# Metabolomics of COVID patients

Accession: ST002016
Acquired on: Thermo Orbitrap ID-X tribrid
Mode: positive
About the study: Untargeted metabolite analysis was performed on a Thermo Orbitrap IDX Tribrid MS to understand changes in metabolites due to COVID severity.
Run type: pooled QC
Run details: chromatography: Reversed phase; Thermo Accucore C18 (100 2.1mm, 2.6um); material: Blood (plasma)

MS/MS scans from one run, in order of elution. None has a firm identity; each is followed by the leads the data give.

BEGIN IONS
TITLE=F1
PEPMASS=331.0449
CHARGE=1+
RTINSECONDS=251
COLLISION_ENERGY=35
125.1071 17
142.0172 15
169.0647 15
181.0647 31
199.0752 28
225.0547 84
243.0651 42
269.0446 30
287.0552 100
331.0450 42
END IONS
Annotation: Reads as calcium adduct ion (CaC10H15N2O8+).

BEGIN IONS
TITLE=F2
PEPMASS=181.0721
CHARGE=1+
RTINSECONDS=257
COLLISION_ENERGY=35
67.0292 37 C3H3N2+
69.0448 18 C3H5N2+
84.9598 59
108.0557 17 C5H6N3+
110.0714 19 C5H8N3+
122.0587 12 C5H6N4+•
135.0667 11 C6H7N4+
137.0823 15 C6H9N4+
138.0663 29 C6H8N3O+
181.0722 100 C7H9N4O2+ precursor
END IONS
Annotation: Ion formula C7H9N4O2+; adduct and structure open.

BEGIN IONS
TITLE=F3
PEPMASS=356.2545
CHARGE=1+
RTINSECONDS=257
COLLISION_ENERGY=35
126.0913 13 C7H12NO+
127.0946 9
137.0961 16 C9H13O+
138.0994 13
154.1224 50 C9H16NO+
155.1258 42
172.1331 100 C9H18NO2+
173.1365 91
185.1283 20 C9H17N2O2+
186.1317 17
END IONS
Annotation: Ion formula probably C18H34N3O4+. Another ion of the same compound would help confirm this.

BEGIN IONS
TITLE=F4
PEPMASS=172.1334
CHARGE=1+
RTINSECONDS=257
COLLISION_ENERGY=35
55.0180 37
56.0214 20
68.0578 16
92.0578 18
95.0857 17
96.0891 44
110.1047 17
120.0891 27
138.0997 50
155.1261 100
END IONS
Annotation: Ion formula C9H18NO2+; adduct and structure open. Some main peaks are unassigned, so the spectrum may be mixed.

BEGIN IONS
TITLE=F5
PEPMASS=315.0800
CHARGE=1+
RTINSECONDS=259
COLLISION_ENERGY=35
72.0808 2 C4H10N+
84.9598 2
130.1590 6
131.0814 2 C5H11N2O2+
131.1624 2
182.0423 14 C6H9NNaO4+
239.0641 3 C8H12N2NaO5+
255.0400 2
257.0744 8 C8H14N2NaO6+
315.0802 100 C10H16N2NaO8+ precursor
END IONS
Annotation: [M+Na]+ of C10H16N2O8; best candidate, uncertain: EDTA, O=C(O)CN(CCN(CC(=O)O)CC(=O)O)CC(=O)O. Class: Carboxylic acids and derivatives.
Candidates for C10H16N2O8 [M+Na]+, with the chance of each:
0.64 EDTA, O=C(O)CN(CCN(CC(=O)O)CC(=O)O)CC(=O)O
0.36 something else

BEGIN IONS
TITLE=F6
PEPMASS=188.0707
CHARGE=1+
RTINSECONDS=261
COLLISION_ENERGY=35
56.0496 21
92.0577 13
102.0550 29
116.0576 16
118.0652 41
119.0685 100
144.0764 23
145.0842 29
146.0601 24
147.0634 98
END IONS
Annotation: Ion formula C11H10NO2+; adduct and structure open. Some main peaks are unassigned, so the spectrum may be mixed.

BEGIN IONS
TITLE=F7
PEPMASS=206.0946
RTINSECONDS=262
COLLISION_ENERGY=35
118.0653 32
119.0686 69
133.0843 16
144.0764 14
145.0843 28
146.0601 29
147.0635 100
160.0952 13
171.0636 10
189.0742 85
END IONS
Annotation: Small ions: 144.0764 C5H10N3O2+, 118.0653 C8H8N+. Formula: undetermined. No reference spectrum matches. The spectrum may be mixed.

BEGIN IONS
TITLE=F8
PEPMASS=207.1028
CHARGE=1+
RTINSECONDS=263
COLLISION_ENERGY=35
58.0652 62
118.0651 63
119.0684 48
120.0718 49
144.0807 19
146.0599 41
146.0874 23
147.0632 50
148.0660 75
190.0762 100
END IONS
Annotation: Losses from the precursor: NH3 to 190.0762. Small ions: 144.0807 C10H10N+. Formula: undetermined. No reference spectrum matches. The spectrum may be mixed.

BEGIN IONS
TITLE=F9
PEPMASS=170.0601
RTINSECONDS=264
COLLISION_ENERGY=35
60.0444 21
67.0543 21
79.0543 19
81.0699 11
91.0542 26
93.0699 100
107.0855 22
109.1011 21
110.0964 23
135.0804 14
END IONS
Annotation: Ion formula C11H8NO+; adduct and structure open. Another ion of the same compound would help confirm this. The spectrum may be mixed.

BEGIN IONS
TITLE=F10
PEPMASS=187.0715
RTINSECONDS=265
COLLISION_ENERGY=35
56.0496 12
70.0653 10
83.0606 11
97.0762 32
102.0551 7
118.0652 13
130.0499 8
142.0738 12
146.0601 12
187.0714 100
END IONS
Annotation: Small ions: 130.0499 C5H8NO3+, 118.0652 C8H8N+, 102.0551 C4H8NO2+, 97.0762 C5H9N2+, 83.0606 C4H7N2+, 70.0653 C4H8N+, 56.0496 C3H6N+. Possible markers: 70.0653 (proline immonium). Formula: undetermined. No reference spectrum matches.

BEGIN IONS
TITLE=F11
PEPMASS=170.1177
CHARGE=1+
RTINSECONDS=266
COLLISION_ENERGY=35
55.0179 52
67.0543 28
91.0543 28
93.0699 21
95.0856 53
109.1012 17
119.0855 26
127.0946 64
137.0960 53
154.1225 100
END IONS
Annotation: Ion formula C9H16NO2+; adduct and structure open.

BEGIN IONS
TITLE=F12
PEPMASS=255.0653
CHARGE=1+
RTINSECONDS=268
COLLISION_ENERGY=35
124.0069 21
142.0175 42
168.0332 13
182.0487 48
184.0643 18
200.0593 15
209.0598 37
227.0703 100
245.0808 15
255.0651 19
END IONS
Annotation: Ion formula C15H11O4+; adduct and structure open. Some main peaks are unassigned, so the spectrum may be mixed.

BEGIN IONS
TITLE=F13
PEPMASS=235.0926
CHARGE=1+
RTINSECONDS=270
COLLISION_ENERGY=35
56.0497 64 C3H6N+
74.0603 8 C3H8NO+
86.0603 12 C4H8NO+
102.0552 100 C4H8NO2+ (*CCNCC(=O)O)
114.0552 7 C5H8NO2+
132.0657 33 C5H10NO3+
160.0606 26 C6H10NO4+ (*CCN(CC(=O)O)CC(=O)O)
189.0871 13 C7H13N2O4+
217.0822 6 C8H13N2O5+
235.0927 12 C8H15N2O6+ precursor
END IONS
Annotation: Likely Ethylenediaminetriacetic acid, O=C(O)CNCCN(CC(=O)O)CC(=O)O (C8H14N2O6, [M+H]+).
Candidates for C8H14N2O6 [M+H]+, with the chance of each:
0.71 Ethylenediaminetriacetic acid, O=C(O)CNCCN(CC(=O)O)CC(=O)O
0.29 something else

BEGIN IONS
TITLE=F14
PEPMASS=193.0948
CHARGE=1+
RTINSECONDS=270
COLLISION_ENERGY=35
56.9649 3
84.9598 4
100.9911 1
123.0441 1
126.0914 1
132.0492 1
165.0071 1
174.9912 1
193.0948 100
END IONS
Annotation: Ion formula C8H14N2NaO2+; adduct and structure open. Another ion of the same compound would help confirm this.

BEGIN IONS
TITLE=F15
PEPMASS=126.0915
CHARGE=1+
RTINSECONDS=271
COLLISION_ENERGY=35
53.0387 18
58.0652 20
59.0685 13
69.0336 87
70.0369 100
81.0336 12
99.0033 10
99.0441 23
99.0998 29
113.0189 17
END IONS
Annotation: Ion formula probably C7H12NO+. May be an in-source fragment. Some main peaks are unassigned, so the spectrum may be mixed.
